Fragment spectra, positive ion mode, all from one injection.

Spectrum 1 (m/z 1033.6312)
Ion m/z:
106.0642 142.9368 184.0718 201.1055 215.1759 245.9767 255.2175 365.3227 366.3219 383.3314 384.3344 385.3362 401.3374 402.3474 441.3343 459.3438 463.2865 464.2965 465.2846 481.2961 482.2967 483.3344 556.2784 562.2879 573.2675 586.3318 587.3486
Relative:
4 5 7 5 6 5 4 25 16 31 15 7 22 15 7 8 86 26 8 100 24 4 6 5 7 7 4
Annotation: Tentative composition C54H97O14S2+. Likely class: Steroids and steroid derivatives. Elutes at 5.3 min.
Peak assignments: 483.3344: C24H51O7S+; 463.2865: C27H43O4S+; 383.3314: C27H43O+; 365.3227: C24H45S+

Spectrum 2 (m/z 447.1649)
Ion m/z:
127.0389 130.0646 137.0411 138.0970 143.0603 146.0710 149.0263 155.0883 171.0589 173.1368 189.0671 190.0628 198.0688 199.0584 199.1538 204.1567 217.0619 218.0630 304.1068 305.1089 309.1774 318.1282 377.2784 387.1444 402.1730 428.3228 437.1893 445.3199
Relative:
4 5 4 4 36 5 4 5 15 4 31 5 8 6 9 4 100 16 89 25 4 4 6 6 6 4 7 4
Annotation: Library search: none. Formula: undetermined. Small ions: 146.0710 C8H8N3+, 143.0603 C9H7N2+, 130.0646 C9H8N+. Elutes at 5.4 min.

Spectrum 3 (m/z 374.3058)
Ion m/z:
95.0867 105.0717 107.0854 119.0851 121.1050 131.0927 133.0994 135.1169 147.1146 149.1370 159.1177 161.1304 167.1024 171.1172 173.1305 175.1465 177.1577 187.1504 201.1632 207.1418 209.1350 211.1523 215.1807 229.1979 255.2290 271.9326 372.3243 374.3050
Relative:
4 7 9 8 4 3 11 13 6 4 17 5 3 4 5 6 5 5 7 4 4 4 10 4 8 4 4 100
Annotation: Tentative composition C24H40NO2+. Elutes at 5.5 min.

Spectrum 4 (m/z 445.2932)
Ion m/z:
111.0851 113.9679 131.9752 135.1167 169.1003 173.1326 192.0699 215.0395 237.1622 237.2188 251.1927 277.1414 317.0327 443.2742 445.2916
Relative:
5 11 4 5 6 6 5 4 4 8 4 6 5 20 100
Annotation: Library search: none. Formula: undetermined. Small ions: 173.1326 C13H17+, 135.1167 C10H15+. Elutes at 5.6 min.

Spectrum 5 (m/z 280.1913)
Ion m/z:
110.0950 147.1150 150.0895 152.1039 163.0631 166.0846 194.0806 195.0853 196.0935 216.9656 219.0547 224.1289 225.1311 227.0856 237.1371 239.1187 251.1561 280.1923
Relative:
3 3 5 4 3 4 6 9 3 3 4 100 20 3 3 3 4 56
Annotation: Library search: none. Ranked ion formulas (unconfirmed): C16H26NO3+ (score 0.28, explains 32%). Neutral losses: C4H8 to 224.1289. Elutes at 5.8 min.

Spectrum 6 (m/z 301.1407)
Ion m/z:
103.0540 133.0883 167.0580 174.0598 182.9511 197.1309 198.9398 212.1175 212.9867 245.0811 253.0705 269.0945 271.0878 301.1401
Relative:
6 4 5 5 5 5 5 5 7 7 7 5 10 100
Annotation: Tentative composition C16H22NaO4+. Elutes at 6.3 min.

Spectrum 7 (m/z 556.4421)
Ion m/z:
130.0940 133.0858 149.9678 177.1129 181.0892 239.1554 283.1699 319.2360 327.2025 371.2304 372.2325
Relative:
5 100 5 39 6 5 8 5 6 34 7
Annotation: Tentatively Octaethylene glycol monododecyl ether, CCCCCCCCCCCCOCCOCCOCCOCCOCCOCCOCCOCCO or a related isomer (C28H58O9, [M+NH4]+). Likely class: Organooxygen compounds. Elutes at 6.5 min.
Peak assignments: 327.2025: C14H31O8+; 177.1129: C8H17O4+; 133.0858: C6H13O3+
Ranked candidates for C28H58O9 [M+NH4]+: Octaethylene glycol monododecyl ether, CCCCCCCCCCCCOCCOCCOCCOCCOCCOCCOCCOCCO 66%; other 34%

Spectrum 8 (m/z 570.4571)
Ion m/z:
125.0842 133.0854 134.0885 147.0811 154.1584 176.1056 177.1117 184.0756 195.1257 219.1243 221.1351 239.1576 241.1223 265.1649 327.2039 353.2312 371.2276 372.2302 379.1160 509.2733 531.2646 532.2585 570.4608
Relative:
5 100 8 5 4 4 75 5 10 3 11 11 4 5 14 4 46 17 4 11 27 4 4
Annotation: C29H64NO9+; most likely C29H60O9 as [M+NH4]+. No structure assigned. Likely class: Organooxygen compounds. Elutes at 6.8 min.
Peak assignments: 570.4608: C29H64NO9+ (precursor); 371.2276: C16H35O9+ loss of C13H29N; 265.1649: C12H25O6+; 195.1257: C11H17NO2+•; 177.1117: C8H17O4+; 154.1584: C10H20N+; 147.0811: C10H11O+; 133.0854: C6H13O3+
Ranked candidates for C29H60O9 [M+NH4]+: CCCCCCCCCCCC(C)OCCOCCOCCOCCOCCOCCOCCOCCO 27%; CCCCCCCCCCCCCOCCOCCOCCOCCOCCOCCOCCOCCO 18%; other 55%

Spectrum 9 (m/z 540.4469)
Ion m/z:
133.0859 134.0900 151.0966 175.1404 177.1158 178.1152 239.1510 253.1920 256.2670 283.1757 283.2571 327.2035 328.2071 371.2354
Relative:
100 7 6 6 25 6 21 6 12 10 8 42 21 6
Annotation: Tentative composition C28H62NO8+. The call may need more than this one scan. Elutes at 7.1 min.
Peak assignments: 283.1757: C12H27O7+; 239.1510: C13H21NO3+•; 151.0966: C6H15O4+

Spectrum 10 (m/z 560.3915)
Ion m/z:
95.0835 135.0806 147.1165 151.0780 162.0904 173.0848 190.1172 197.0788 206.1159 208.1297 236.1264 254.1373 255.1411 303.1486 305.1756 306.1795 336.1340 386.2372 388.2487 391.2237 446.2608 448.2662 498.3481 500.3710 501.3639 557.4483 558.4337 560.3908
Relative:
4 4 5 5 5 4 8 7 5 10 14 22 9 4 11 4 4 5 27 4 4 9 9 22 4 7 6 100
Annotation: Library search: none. Formula: undetermined. Neutral losses: C2H4O2 to 500.3710. Small ions: 147.1165 C11H15+, 135.0806 C9H11O+. Elutes at 8.1 min.

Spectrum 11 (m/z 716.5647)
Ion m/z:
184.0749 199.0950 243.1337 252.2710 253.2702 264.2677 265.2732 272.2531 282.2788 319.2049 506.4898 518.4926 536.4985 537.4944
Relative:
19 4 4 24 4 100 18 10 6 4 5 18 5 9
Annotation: C40H78NO9+; most likely C40H77NO9 as [M+H]+. No structure assigned. Likely class: Sphingolipids. A better scan would help confirm this. Elutes at 8.4 min.
Peak assignments: 518.4926: C34H64NO2+ loss of C6H14O7; 319.2049: C23H27O+; 282.2788: C18H36NO+; 264.2677: C18H34N+; 184.0749: C12H10NO+

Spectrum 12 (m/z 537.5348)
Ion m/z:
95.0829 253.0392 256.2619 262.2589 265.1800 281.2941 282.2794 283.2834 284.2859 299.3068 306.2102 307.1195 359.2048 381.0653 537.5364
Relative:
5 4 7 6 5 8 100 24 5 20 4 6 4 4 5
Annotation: C34H69N2O2+; most likely C34H68N2O2 as [M+H]+. No structure assigned. A better scan would help confirm this. Elutes at 8.9 min.
Peak assignments: 537.5364: C34H69N2O2+ (precursor); 299.3068: C18H39N2O+; 282.2794: C18H36NO+; 281.2941: C18H37N2+
Ranked candidates for C34H68N2O2 [M+H]+: N-[2-(hexadecanoylamino)ethyl]hexadecanamide, CCCCCCCCCCCCCCCC(=O)NCCNC(=O)CCCCCCCCCCCCCCC 41%; 2-hexyl-N-[2-(2-hexyldecanoylamino)ethyl]decanamide, CCCCCCCCC(CCCCCC)C(=O)NCCNC(=O)C(CCCCCC)CCCCCCCC 4%; other 55%

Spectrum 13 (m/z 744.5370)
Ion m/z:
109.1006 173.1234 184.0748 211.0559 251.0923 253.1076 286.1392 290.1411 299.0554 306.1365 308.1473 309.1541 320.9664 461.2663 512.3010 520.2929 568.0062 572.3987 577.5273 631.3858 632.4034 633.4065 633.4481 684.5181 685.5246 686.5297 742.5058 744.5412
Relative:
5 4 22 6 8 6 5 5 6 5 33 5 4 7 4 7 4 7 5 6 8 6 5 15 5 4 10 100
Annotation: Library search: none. Formula: undetermined. Neutral losses: C2H4O2 to 684.5181. Small ions: 109.1006 C8H13+. Elutes at 9.1 min.

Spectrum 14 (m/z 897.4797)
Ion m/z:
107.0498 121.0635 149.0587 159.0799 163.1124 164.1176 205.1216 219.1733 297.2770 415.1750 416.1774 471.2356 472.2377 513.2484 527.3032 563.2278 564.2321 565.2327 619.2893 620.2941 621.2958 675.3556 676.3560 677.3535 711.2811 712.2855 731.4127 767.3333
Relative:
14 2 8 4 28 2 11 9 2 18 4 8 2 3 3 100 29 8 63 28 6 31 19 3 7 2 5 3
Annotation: Tentative composition C53H69O12+. Elutes at 9.4 min.
Peak assignments: 731.4127: C44H59O9+ loss of C9H10O3; 711.2811: C41H43O11+ loss of C12H26O; 619.2893: C36H43O9+; 563.2278: C32H35O9+; 415.1750: C23H27O7+; 219.1733: C15H23O+; 205.1216: C13H17O2+; 163.1124: C11H15O+; 159.0799: C11H11O+; 149.0587: C9H9O2+; 107.0498: C7H7O+
Ranked candidates for C53H68O12 [M+H]+: CC(C)(C)c1cc(CCC(=O)OCC(COC(=O)CCc2ccc(O)cc2)(COC(=O)CCc2ccc(O)cc2)COC(=O)CCc2cc(C(C)(C)C)c(O)c(C(C)(C)C)c2)ccc1O (in silico) 14%; other 86%

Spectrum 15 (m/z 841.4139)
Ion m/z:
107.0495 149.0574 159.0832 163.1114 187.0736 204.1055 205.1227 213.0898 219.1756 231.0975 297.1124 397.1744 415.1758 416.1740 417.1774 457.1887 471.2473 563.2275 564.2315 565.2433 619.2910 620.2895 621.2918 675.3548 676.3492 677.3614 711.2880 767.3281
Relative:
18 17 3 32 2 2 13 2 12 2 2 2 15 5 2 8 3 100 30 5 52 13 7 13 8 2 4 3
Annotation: [M+H]+ of C49H60O12; best candidate, uncertain: CC(C)(C)c1cc(CCC(=O)OCC(COC(=O)CCc2ccc(O)cc2)(COC(=O)CCc2ccc(O)cc2)COC(=O)CCc2ccc(O)cc2)cc(C(C)(C)C)c1O. Likely class: Carboxylic acids and derivatives. Elutes at 9.4 min.
Peak assignments: 675.3548: C40H51O9+ loss of C9H10O3; 621.2918: C32H45O12+; 619.2910: C36H43O9+; 565.2433: C32H37O9+; 563.2275: C32H35O9+; 415.1758: C23H27O7+; 205.1227: C13H17O2+; 163.1114: C11H15O+; 107.0495: C7H7O+
Ranked candidates for C49H60O12 [M+H]+: CC(C)(C)c1cc(CCC(=O)OCC(COC(=O)CCc2ccc(O)cc2)(COC(=O)CCc2ccc(O)cc2)COC(=O)CCc2ccc(O)cc2)cc(C(C)(C)C)c1O 65%; other 35%

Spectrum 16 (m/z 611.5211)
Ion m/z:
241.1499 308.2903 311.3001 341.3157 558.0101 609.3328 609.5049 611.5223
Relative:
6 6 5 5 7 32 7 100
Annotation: Reads as siloxane background ion. A better scan would help confirm this. Elutes at 9.6 min.

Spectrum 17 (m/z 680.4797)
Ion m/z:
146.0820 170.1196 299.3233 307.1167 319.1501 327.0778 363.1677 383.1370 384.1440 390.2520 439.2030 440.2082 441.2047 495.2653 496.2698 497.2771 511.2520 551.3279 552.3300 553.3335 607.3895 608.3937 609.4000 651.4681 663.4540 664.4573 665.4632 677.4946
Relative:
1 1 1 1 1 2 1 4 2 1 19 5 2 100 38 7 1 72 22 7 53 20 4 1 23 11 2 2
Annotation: [M+NH4]+ of C42H63O4P, probably Tris(2,4-di-tert-butylphenyl)phosphate, CC(C)(C)c1ccc(OP(=O)(Oc2ccc(C(C)(C)C)cc2C(C)(C)C)Oc2ccc(C(C)(C)C)cc2C(C)(C)C)c(C(C)(C)C)c1. Likely class: Organic phosphoric acids and derivatives. Elutes at 9.8 min.
Peak assignments: 663.4540: C42H64O4P+ loss of NH3; 607.3895: C38H56O4P+ loss of C4H11N; 551.3279: C34H48O4P+ loss of C8H19N; 495.2653: C30H40O4P+ loss of C12H27N; 439.2030: C26H32O4P+
Ranked candidates for C42H63O4P [M+NH4]+: Tris(2,4-di-tert-butylphenyl)phosphate, CC(C)(C)c1ccc(OP(=O)(Oc2ccc(C(C)(C)C)cc2C(C)(C)C)Oc2ccc(C(C)(C)C)cc2C(C)(C)C)c(C(C)(C)C)c1 80%; other 20%

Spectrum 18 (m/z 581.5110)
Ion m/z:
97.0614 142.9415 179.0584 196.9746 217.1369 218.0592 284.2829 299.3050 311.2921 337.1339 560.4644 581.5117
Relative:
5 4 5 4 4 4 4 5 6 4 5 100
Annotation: Tentative composition C34H70NaO5+. Another ion of the same compound would help confirm this. Elutes at 9.9 min.

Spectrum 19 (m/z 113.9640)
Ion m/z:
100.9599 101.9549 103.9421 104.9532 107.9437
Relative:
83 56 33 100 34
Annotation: Reads as inorganic or metal-containing ion. Elutes at 12.4 min.

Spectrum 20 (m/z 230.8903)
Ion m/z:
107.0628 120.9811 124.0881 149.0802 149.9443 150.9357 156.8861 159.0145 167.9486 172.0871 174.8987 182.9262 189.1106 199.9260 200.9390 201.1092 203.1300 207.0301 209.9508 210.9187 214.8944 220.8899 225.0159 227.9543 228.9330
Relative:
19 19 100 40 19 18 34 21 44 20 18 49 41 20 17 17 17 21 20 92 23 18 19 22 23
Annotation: Reads as inorganic or metal-containing ion. A better scan would help confirm this. Elutes at 12.6 min.

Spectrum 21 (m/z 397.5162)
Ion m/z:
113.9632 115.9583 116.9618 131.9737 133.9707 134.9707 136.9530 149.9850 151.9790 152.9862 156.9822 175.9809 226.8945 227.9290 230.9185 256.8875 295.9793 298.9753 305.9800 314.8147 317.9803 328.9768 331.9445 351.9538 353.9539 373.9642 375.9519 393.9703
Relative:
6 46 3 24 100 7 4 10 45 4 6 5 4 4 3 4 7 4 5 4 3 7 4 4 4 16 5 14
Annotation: Reads as inorganic or metal-containing ion. Elutes at 12.8 min.

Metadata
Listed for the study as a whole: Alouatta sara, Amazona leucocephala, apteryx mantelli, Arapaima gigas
Instrument: maXis
Sample: order: accipitriformes; extract: methanol (100%); method: positive ESI, C18, maXis qTOF; material: gall bladder
Dataset: BileAcid - AnimalExtracts 88 positive
Keywords: bile acid, animal extract
